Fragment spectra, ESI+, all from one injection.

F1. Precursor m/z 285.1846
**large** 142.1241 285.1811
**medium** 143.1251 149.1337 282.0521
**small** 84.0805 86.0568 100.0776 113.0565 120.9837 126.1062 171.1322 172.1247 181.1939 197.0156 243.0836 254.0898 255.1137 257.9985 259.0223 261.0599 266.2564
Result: Low-mass fragments fit 149.1337 C11H17+, 84.0805 C5H10N+. No confident formula. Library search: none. RT 98 s.

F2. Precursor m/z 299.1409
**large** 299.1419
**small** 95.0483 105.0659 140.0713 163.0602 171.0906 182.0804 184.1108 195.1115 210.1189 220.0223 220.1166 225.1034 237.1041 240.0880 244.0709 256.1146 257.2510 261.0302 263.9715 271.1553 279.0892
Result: Tentative composition C17H19N2O3+. This scan alone may not settle the call. RT 223 s.

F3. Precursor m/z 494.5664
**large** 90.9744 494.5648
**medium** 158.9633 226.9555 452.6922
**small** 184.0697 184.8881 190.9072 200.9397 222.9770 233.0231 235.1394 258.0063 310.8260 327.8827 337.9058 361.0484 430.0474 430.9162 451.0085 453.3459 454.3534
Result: Tentative composition C34H72N+. Much of the strong signal is not assigned to this ion. RT 617 s.

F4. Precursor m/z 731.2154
**large** 423.1070
**medium** 329.0644 424.1126 585.1505
**small** 85.0265 [C2H6NaO2+] 87.0535 186.0541 204.0853 213.0124 257.9980 299.1359 [C11H23O9+] 425.1197 [C21H22NaO8+] 429.1547 537.1063 572.0220 581.6478 586.1452 626.6256 640.6091 661.7283 669.0654 709.3347
Result: Tentative composition C33H40NaO17+. Estimated probability 0.57. RT 200 s.

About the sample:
Organism or sample type: Homo sapiens
MS platform: impact
Preparation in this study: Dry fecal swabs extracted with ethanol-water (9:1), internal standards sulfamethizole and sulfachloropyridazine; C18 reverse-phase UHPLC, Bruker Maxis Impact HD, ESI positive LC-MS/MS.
Clinical group: healthy
Method: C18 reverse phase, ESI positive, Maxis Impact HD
Extract: ethanol-water (9:1)
Material: feces
Time: day 12
Project: Malawi Legume Study
